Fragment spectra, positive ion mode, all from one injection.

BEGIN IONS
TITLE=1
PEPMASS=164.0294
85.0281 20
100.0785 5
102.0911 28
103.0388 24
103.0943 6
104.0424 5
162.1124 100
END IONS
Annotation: By mass alone: 103.0388 C4H7O3+, 85.0281 C4H5O2+. No formula scored well. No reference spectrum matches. RT 0.6 min.

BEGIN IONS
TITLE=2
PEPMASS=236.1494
75.0437 2 C3H7O2+ (C7H15NO3 lost)
85.0279 1
87.0437 2 C4H7O2+ (C6H15NO3 lost)
100.1119 9 C6H14N+ (C4H8O5 lost)
104.1067 17 C5H14NO+ (C5H8O4 lost)
105.1097 1
109.0636 1
116.0699 1 C5H10NO2+ (C5H12O3 lost)
118.0864 3 C5H12NO2+ (C5H10O3 lost)
129.0560 1
141.0536 1
144.1016 19 C7H14NO2+ (C3H8O3 lost)
145.1054 2
159.0649 1
189.9794 1
236.1493 100 C10H22NO5+ (precursor)
END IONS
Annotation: Best ion formula, uncertain: C10H22NO5+. RT 0.6 min.
Possible structures for C10H22NO5 [M]+ (probability): C[N+](C)(C)CC(O)CC(=O)OCC(O)CO (in silico), p=10%; not listed, p=90%

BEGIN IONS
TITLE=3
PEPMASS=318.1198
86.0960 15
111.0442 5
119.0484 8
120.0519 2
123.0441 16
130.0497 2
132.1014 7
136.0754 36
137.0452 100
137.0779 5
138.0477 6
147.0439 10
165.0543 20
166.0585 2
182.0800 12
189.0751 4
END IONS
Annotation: By mass alone: 136.0754 C8H10NO+, 123.0441 C7H7O2+, 111.0442 C6H7O2+, 86.0960 C5H12N+. No formula scored well. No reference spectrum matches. RT 0.9 min.

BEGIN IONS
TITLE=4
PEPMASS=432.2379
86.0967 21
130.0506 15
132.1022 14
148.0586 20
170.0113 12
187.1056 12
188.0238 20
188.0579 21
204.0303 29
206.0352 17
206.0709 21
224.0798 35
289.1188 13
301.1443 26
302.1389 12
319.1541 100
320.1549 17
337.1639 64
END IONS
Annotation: By mass alone: 132.1022 C6H14NO2+, 86.0967 C5H12N+. No formula scored well. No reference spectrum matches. RT 1.0 min.

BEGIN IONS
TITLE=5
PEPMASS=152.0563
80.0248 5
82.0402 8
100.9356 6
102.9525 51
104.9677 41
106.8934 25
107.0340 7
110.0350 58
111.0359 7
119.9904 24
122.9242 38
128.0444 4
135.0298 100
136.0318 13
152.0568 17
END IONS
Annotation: Composition C5H6N5O+; not identified further. Some main peaks are unassigned, so the spectrum may be mixed. RT 1.0 min.

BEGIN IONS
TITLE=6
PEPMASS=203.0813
84.0450 3
84.0797 3
101.0424 3
130.0650 100 C9H8N+ (C2H3NO2 lost)
131.0672 12
132.0705 4
141.0474 7
147.0466 11
156.0677 5
157.0757 72 C10H9N2+ (CH2O2 lost)
158.0599 5 C10H8NO+ (CH3NO lost)
158.0814 7
168.0337 11
183.0047 3
185.0699 4
201.0716 3
203.0823 6 C11H11N2O2+ (precursor)
END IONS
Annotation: Ion C11H11N2O2+, likely [M+H]+ of C11H10N2O2; structure open. RT 1.1 min.
Possible structures for C11H10N2O2 [M+H]+ (probability): Imino-tryptophan, N=C(Cc1c[nH]c2ccccc12)C(=O)O, p=9%; 2-(1H-1,4-benzodiazepin-3-yl)acetic acid, O=C(O)CC1=CNc2ccccc2C=N1, p=3%; not listed, p=88%

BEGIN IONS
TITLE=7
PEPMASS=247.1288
84.0441 100 C4H6NO+ (C6H13NO4 lost)
85.0483 3
102.0542 4 C4H8NO2+ (C6H11NO3 lost)
118.0860 12 C5H12NO2+ (C5H7NO3 lost)
130.0495 18 C5H8NO3+ (C5H11NO2 lost)
137.1066 3
138.0902 6 C8H12NO+ (C2H7NO4 lost)
156.1017 21 C8H14NO2+ (C2H5NO3 lost)
183.1111 3
184.0965 64 C9H14NO3+ (CH5NO2 lost)
185.1003 8
230.1019 9 C10H16NO5+ (NH3 lost)
END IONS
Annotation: [M+H]+ of C10H18N2O5; best candidate, uncertain: gamma-glutamylvaline, CC(C)C(NC(=O)CCC(N)C(=O)O)C(=O)O. RT 1.3 min.
Possible structures for C10H18N2O5 [M+H]+ (probability): gamma-glutamylvaline, CC(C)C(NC(=O)CCC(N)C(=O)O)C(=O)O, p=55%; 2-amino-5-[[(1S)-1-carboxybutyl]amino]-5-oxopentanoic acid, CCCC(NC(=O)CCC(N)C(=O)O)C(=O)O, p=4%; H-glu-val-oh, CC(C)C(NC(=O)C(N)CCC(=O)O)C(=O)O, p=3%; not listed, p=38%

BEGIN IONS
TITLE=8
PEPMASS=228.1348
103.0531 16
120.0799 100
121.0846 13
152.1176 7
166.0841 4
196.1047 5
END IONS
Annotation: By mass alone: 152.1176 C8H14N3+, 120.0799 C8H10N+. Tentative formulas, best first: C10H18N3O3+, score 0.31. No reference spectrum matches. RT 1.5 min.

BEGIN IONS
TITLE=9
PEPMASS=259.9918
86.0960 3
94.0416 12 C6H6O+•
108.0559 4
118.0418 8
118.0635 4
134.0594 13 C8H8NO+ (CH3BrO2 lost)
135.0674 100 C8H9NO+•
136.0721 4
164.0475 4
172.9588 3
196.9597 7 C8H6BrO+ (CH5NO2 lost)
198.9562 5
200.9538 20 C7H6BrO2+ (C2H5NO lost)
202.9531 8
213.9855 28 C8H9BrNO+ (CH2O2 lost)
215.9842 18
224.9527 4
226.9536 3
END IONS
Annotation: [M+H]+ of C9H10BrNO3, probably 3-Bromo-tyrosine, NC(Cc1ccc(O)c(Br)c1)C(=O)O. RT 1.8 min.
Possible structures for C9H10BrNO3 [M+H]+ (probability): 3-Bromo-tyrosine, NC(Cc1ccc(O)c(Br)c1)C(=O)O, p=73%; not listed, p=27%

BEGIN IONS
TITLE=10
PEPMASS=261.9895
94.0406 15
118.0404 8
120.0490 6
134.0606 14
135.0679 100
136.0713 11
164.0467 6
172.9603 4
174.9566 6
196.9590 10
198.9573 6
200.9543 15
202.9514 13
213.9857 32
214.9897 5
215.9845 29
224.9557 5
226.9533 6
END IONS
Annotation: Losses from the precursor: CH2O2 to 215.9845, CH4S to 213.9857. No formula scored well. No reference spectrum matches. RT 1.8 min.

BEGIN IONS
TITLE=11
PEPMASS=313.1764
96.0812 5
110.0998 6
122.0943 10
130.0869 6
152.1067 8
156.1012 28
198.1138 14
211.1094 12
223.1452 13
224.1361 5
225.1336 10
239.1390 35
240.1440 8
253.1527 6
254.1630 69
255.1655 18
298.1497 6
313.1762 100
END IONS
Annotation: By mass alone: 152.1067 C9H14NO+, 96.0812 C6H10N+. Tentative formulas, best first: C15H25N2O5+, score 0.15. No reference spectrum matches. RT 2.7 min.

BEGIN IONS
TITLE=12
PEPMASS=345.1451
91.0540 16 C7H7+
110.0697 5
119.0485 15 C8H7O+
123.0449 4
125.0680 4
136.0753 100 C8H10NO+
137.0763 10
162.0554 6 C9H8NO2+ (C9H13NO3 lost)
165.0535 5 C9H9O3+ (C9H12N2O2 lost)
229.1553 7
239.1386 5
309.1411 5
END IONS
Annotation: [M+H]+ of C18H20N2O5; a weak lead is Tyr-Tyr, NC(Cc1ccc(O)cc1)C(=O)NC(Cc1ccc(O)cc1)C(=O)O or something close to it. Class: Carboxylic acids and derivatives. RT 3.0 min.
Possible structures for C18H20N2O5 [M+H]+ (probability): Tyr-Tyr, NC(Cc1ccc(O)cc1)C(=O)NC(Cc1ccc(O)cc1)C(=O)O, p=68%; not listed, p=32%

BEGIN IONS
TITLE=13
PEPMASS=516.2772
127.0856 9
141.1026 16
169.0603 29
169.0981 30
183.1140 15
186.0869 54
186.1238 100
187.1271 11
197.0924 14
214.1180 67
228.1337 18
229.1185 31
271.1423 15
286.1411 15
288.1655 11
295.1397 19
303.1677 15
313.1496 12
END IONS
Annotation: By mass alone: 169.0603 C7H9N2O3+, 141.1026 C7H13N2O+. No formula scored well. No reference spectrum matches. RT 3.1 min.

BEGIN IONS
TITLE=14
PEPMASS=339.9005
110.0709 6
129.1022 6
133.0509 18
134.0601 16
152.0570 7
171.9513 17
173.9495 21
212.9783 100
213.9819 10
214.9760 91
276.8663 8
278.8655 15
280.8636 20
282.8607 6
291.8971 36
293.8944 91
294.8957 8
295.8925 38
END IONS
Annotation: Likely inorganic or metal-containing ion. RT 3.3 min.

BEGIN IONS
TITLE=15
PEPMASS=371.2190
86.0965 7 C5H12N+
110.0710 14 C5H8N3+
120.0793 8
127.0871 7 C6H11N2O+
129.1027 7 C6H13N2O+
130.0647 66 C9H8N+
131.0688 8
132.0798 16 C9H10N+
153.0663 19 C7H9N2O2+
155.0811 68 C7H11N2O2+
157.0780 7
159.0905 10 C10H11N2+
170.0602 21 C11H8NO+
188.0737 6
239.1174 11 C15H15N2O+ (C4H12N4O lost)
284.1392 100 C16H18N3O2+ (C3H9N3 lost)
285.1419 17
371.2191 83 C19H27N6O2+ (precursor)
END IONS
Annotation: Best ion formula, uncertain: C19H27N6O2+. RT 3.5 min.

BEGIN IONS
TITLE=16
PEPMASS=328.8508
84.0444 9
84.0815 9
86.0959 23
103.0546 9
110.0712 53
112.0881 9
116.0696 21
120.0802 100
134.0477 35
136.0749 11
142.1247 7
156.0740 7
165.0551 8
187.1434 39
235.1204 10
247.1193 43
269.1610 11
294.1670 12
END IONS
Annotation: By mass alone: 120.0802 C8H10N+, 110.0712 C5H8N3+, 103.0546 C8H7+, 86.0959 C5H12N+, 84.0444 C4H6NO+. No formula scored well. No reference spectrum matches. RT 3.5 min.

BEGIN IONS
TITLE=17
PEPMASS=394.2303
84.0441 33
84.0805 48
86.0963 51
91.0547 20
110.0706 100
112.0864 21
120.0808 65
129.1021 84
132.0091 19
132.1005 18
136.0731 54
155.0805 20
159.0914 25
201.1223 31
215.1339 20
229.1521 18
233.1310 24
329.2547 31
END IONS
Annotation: By mass alone: 159.0914 C10H11N2+, 129.1021 C6H13N2O+, 120.0808 C8H10N+, 112.0864 C5H10N3+, 110.0706 C5H8N3+, 91.0547 C7H7+, 86.0963 C5H12N+, 84.0805 C5H10N+, 84.0441 C4H6NO+. No formula scored well. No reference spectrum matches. RT 3.7 min.

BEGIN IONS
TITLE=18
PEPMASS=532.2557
84.0813 23 C5H10N+
86.0963 51 C5H12N+
110.0710 44 C5H8N3+
120.0805 43 C8H10N+
129.1018 52 C6H13N2O+
130.0660 26
136.0749 25 C8H10NO+
159.0913 100 C10H11N2+
173.1286 27 C8H17N2O2+
187.1086 31
200.1355 26
201.1234 50 C9H17N2O3+
213.0869 20 C9H13N2O4+
248.1142 25 C11H14N5O2+
266.1249 53 C11H16N5O3+
267.1100 20
395.1689 25
466.2073 25 C24H28N5O5+ (C5H6 lost)
END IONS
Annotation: Best ion formula, uncertain: C29H34N5O5+. RT 3.9 min.

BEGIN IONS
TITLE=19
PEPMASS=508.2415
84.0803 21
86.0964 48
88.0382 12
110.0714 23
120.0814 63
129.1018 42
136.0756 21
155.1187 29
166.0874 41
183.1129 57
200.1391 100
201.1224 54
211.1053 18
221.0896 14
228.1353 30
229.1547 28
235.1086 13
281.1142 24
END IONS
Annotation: By mass alone: 136.0756 C8H10NO+, 86.0964 C5H12N+, 84.0803 C5H10N+. No formula scored well. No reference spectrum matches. RT 4.0 min.

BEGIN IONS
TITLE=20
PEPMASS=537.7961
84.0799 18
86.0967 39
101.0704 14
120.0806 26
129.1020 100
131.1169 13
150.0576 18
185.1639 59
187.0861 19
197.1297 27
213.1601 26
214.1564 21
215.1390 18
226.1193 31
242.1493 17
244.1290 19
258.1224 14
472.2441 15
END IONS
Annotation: By mass alone: 129.1020 C6H13N2O+, 120.0806 C8H10N+, 101.0704 C4H9N2O+, 86.0967 C5H12N+. No formula scored well. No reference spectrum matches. RT 4.0 min.

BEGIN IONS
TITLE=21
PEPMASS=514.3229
84.0446 8 C4H6NO+
84.0792 8
86.0964 29 C5H12N+
110.0711 15 C5H8N3+
120.0803 44 C8H10N+
129.1018 15 C6H13N2O+
136.0761 10 C8H10NO+
143.1170 8 C7H15N2O+
145.0977 8 C6H13N2O2+
155.0832 12
157.1346 12
159.0902 12
173.0918 10 C7H13N2O3+
183.1485 7 C10H19N2O+
187.1070 12 C8H15N2O3+
229.1550 100 C11H21N2O3+
230.1582 12
329.1475 9
END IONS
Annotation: Ion C24H44N5O7+, likely [M+H]+ of C24H43N5O7; structure open. This scan alone may not settle the call. RT 4.1 min.

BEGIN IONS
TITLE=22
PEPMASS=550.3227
84.0440 12 C4H6NO+
86.0973 23 C5H12N+
102.0552 15 C4H8NO2+
110.0706 13 C5H8N3+
120.0801 53 C8H10N+
129.1018 26 C6H13N2O+
130.0656 14 C9H8N+
143.1169 12 C7H15N2O+
159.0900 17
185.0899 11 C6H11N5O2+•
187.1439 100 C9H19N2O2+
188.1462 12
207.1128 13 C11H15N2O2+
213.1604 12 C11H21N2O2+
215.1404 53 C13H17N3+•
233.1649 22 C14H21N2O+
336.1908 16 C17H26N3O4+
362.2089 15 C21H30O5+•
END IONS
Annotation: Ion C27H44N5O7+, likely [M+H]+ of C27H43N5O7; structure open. This scan alone may not settle the call. RT 4.2 min.

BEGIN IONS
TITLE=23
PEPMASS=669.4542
86.0964 10 C5H12N+
171.1123 21 C8H15N2O2+
181.0975 42 C9H13N2O2+
187.1443 9 C9H19N2O2+
199.1079 52 C9H15N2O3+
199.1800 15 C11H23N2O+
200.1120 7
215.1390 15 C10H19N2O3+
227.1758 11 C12H23N2O2+
245.1851 25 C12H25N2O3+
294.1821 30
295.1833 8
312.1916 26 C15H26N3O4+
346.2317 6
407.2664 6
425.2758 14 C21H37N4O5+
443.2863 100 C21H39N4O6+
444.2893 26
END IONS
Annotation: Ion C33H61N6O8+, likely [M+H]+ of C33H60N6O8; structure open. RT 4.4 min.

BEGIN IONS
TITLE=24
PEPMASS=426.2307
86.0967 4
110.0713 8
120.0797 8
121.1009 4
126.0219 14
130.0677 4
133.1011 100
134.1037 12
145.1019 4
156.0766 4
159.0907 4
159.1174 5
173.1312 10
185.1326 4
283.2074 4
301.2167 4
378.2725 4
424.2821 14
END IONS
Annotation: By mass alone: 133.1011 C10H13+, 110.0713 C5H8N3+. No formula scored well. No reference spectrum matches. RT 4.4 min.

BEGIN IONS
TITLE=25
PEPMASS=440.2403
84.0807 6 C5H10N+
86.0956 14 C5H12N+
104.1073 35 C5H14NO+
110.0702 7
120.0800 6 C8H10N+
121.1004 13 C9H13+
136.0754 8 C8H10NO+
149.0957 8 C10H13O+
167.1068 39 C10H15O2+
183.1488 6
184.0730 100 C5H15NO4P+
185.0772 11
187.1449 12
188.0710 6 C11H10NO2+
215.1399 7
257.1769 6
299.2005 9
440.2407 9 C19H39NO8P+ (precursor)
END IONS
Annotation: Probably PC 11:0, C19H38NO8P, as [M+H]+. RT 4.5 min.

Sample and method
Source: Kyphosus
Mass spectrometer: maXis
Study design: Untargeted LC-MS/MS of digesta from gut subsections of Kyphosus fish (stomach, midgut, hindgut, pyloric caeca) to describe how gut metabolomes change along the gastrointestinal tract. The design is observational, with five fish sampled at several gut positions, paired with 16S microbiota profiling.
Extract: 50% MeOH/H2O
Material: gut digesta
Gut section: midgut
Method: polar C18, ESI positive, DDA, maXis HD
Dataset: Fishgut Samples from Kona June 2019
